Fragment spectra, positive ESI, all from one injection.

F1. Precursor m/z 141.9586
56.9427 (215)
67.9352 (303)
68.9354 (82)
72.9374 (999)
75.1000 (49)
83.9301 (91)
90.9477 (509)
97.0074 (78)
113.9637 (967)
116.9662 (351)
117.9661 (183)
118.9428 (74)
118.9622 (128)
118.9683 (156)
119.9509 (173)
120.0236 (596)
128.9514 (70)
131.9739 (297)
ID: Reads as inorganic or metal-containing ion. tR 0.1 min.

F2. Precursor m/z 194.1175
58.0656 (157) "C3H8N+"
107.0491 (25) "C7H7O+"
135.0439 (565) "C8H7O2+"
136.0472 (11)
147.1200 (14)
188.9245 (15)
194.1175 (999) "precursor"
ID: [M]+ of C11H16NO2; best candidate, uncertain: (4-carboxyphenyl)methyl-trimethylazanium, C[N+](C)(C)Cc1ccc(C(=O)O)cc1. tR 0.1 min.
Candidates for C11H16NO2 [M]+, with the chance of each: (4-carboxyphenyl)methyl-trimethylazanium, C[N+](C)(C)Cc1ccc(C(=O)O)cc1, p=0.58; (3-carboxyphenyl)methyl-trimethylazanium, C[N+](C)(C)Cc1cccc(C(=O)O)c1, p=0.06; something else, p=0.36

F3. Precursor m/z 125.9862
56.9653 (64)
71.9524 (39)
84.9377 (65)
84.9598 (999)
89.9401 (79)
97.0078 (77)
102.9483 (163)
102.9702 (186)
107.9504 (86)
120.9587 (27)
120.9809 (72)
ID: Reads as inorganic or metal-containing ion. tR 0.1 min.

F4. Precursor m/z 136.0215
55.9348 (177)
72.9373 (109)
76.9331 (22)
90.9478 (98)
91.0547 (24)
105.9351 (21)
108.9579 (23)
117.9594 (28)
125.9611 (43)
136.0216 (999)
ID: Reads as inorganic or metal-containing ion. tR 0.1 min.

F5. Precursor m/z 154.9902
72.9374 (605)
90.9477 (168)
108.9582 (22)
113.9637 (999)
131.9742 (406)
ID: Reads as inorganic or metal-containing ion. tR 0.1 min.

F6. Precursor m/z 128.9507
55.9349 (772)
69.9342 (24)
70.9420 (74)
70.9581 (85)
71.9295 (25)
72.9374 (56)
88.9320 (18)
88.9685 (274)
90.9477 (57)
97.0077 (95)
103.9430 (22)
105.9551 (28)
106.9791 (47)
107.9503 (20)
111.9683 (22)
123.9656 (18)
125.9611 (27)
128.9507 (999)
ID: Reads as inorganic or metal-containing ion. tR 0.1 min.

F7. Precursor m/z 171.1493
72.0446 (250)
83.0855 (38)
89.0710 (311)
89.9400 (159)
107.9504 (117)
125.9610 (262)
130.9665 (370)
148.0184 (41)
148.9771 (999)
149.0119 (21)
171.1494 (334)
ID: Best ion formula, uncertain: C9H19N2O+. Some main peaks are unassigned, so the spectrum may be mixed. tR 0.1 min.

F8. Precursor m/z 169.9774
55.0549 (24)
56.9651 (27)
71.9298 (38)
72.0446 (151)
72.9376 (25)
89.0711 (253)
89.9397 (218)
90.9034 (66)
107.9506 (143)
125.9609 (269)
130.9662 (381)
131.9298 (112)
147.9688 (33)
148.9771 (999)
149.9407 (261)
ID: Reads as inorganic or metal-containing ion. tR 0.1 min.

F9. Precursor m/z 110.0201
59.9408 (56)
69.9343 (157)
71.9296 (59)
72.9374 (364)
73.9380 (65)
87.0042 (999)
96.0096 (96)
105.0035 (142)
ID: Reads as magnesium adduct ion (MgC2H4N3O+). A better scan would help confirm this. tR 0.2 min.

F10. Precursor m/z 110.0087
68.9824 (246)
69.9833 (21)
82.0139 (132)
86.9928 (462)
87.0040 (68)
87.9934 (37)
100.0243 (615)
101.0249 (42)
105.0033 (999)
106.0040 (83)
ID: Reads as magnesium adduct ion (MgC3H4NO2+). tR 0.2 min.

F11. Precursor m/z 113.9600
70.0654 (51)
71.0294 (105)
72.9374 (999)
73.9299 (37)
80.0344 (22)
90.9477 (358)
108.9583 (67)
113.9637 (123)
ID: Reads as inorganic or metal-containing ion. tR 0.2 min.

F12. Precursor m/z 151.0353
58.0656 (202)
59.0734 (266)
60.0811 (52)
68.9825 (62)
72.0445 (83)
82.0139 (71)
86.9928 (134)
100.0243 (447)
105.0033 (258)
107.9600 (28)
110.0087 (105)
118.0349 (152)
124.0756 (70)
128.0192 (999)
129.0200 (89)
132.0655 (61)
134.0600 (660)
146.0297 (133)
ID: Reads as magnesium adduct ion (MgC5H7N2O2+). tR 0.2 min.

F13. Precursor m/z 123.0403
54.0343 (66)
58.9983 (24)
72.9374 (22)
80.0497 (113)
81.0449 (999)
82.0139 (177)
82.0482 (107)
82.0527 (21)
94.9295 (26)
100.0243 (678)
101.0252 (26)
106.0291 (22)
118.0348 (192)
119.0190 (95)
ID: Reads as magnesium adduct ion (MgC4H7N2O+). tR 0.2 min.

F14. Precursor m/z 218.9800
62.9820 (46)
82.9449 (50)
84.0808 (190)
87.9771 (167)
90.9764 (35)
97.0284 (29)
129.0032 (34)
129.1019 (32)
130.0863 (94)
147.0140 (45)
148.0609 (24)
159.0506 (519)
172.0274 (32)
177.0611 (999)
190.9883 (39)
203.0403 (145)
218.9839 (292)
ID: Reads as inorganic or metal-containing ion. A better scan would help confirm this. tR 0.2 min.

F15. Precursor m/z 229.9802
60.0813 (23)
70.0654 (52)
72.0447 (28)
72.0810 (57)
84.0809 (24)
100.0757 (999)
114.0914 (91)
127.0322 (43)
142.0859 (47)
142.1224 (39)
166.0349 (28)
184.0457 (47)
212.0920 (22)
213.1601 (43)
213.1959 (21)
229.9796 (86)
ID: Formula: undetermined. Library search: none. tR 0.3 min.

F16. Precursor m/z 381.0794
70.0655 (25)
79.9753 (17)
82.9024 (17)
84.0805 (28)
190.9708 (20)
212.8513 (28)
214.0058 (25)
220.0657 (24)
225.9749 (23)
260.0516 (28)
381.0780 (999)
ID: Reads as inorganic or metal-containing ion. A better scan would help confirm this. tR 0.3 min.

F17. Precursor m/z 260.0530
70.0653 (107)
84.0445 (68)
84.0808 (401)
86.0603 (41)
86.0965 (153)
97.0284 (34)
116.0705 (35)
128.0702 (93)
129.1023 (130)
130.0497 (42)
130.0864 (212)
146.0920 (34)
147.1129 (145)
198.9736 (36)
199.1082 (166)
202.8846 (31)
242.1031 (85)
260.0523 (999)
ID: Best ion formula, uncertain: C11H11NNaO5+. This ion alone may not settle the call. tR 0.3 min.

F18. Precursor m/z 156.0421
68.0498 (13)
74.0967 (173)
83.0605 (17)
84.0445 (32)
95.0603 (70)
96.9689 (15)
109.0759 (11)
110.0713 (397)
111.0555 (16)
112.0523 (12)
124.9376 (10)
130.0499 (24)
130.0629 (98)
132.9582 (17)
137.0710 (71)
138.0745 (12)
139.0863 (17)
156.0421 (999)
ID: Reads as inorganic or metal-containing ion. A better scan would help confirm this. tR 0.3 min.

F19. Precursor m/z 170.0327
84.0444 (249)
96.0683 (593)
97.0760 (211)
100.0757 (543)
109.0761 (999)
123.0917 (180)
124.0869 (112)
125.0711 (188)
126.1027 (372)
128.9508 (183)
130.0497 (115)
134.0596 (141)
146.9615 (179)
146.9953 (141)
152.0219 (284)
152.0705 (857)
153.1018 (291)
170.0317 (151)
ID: Best ion formula, uncertain: C4H9KN3O2+. This ion alone may not settle the call. Some main peaks are unassigned, so the spectrum may be mixed. tR 0.3 min.

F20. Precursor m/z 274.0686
70.0657 (688) "C4H8N+"
84.0448 (210) "C4H6NO+"
84.0810 (875) "C5H10N+"
97.0285 (999) "C5H5O2+"
113.0000 (187) "C3H6KO2+"
121.0287 (241) "C7H5O2+"
128.0709 (527) "C6H10NO2+"
134.0601 (197) "C8H8NO+"
143.0318 (407)
154.0481 (368)
159.0280 (229) "C6H7O5+"
162.0552 (229) "C9H8NO2+"
180.0657 (248) "C9H10NO3+"
208.0615 (524)
213.1242 (661)
226.0153 (519)
226.0714 (770)
274.0683 (212) "precursor"
ID: Best ion formula, uncertain: C9H17KNO6+. This ion alone may not settle the call. tR 0.3 min.

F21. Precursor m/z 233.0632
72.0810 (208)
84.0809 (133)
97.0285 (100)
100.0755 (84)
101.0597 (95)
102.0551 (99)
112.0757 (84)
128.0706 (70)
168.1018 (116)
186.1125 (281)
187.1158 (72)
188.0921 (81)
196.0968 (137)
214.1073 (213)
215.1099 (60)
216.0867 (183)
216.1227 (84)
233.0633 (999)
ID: Small ions: 128.0706 C6H10NO2+, 112.0757 C6H10NO+, 102.0551 C4H8NO2+, 101.0597 C5H9O2+, 97.0285 C5H5O2+. Formula: undetermined. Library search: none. tR 0.3 min.

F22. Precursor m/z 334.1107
70.0652 (24)
84.0808 (53) "C5H10N+"
89.0420 (46)
113.0209 (306) "C3H6NaO3+"
124.0370 (197) "C4H7NNaO2+"
124.9374 (32)
142.9481 (33)
143.0314 (707) "C4H8NaO4+"
164.9300 (88)
204.0187 (88)
214.0071 (167)
214.0686 (781) "C7H13NNaO5+"
222.0279 (29)
243.0964 (22)
244.0797 (221) "C8H15NNaO6+"
262.0311 (24)
317.0016 (32)
334.1119 (999) "precursor"
ID: Ion C11H21NNaO9+, likely [M+Na]+ of C11H21NO9; structure open. Likely class: Organooxygen compounds. tR 0.3 min.

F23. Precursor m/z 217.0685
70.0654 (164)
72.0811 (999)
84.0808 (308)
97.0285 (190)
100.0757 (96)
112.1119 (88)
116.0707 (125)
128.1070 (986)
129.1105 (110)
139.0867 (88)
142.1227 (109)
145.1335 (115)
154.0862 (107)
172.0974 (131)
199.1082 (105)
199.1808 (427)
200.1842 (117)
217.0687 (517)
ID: Small ions: 70.0654 C4H8N+. Formula: undetermined. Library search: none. tR 0.3 min.

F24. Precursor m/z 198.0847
86.0966 (75) "C5H12N+"
110.0713 (327) "C5H8N3+"
128.1070 (159)
132.9579 (37)
137.0695 (44) "C5H10N2NaO+"
137.1074 (87)
138.0525 (613) "C5H9NNaO2+"
139.0865 (81)
152.0703 (64)
152.0820 (170)
153.0636 (716) "C5H10N2NaO2+"
155.0793 (250) "C5H12N2NaO2+"
156.0768 (132) "C6H10N3O2+"
179.0817 (111)
179.9905 (41)
181.0582 (344) "C6H10N2NaO3+"
189.0355 (115)
198.0860 (999) "precursor"
ID: [M+Na]+ of C6H13N3O3, probably Citrulline, NC(=O)NCCCC(N)C(=O)O. Likely class: Carboxylic acids and derivatives. tR 0.3 min.
Candidates for C6H13N3O3 [M+Na]+, with the chance of each: Citrulline, NC(=O)NCCCC(N)C(=O)O, p=0.86; something else, p=0.14

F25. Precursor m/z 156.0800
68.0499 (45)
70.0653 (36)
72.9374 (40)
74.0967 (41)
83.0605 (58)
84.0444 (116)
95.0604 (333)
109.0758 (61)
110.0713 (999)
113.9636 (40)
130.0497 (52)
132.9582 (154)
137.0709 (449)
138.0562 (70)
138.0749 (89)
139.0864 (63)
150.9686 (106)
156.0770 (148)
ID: Formula: undetermined. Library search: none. tR 0.3 min.

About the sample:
Species: Rattus
Instrument: Q Exactive
Preparation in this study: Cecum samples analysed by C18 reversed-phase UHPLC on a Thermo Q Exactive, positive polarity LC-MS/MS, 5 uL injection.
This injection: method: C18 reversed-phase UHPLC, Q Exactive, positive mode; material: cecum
Project: SEED - Rat Cecum
Keywords: SEED, CMI, rat, cecum
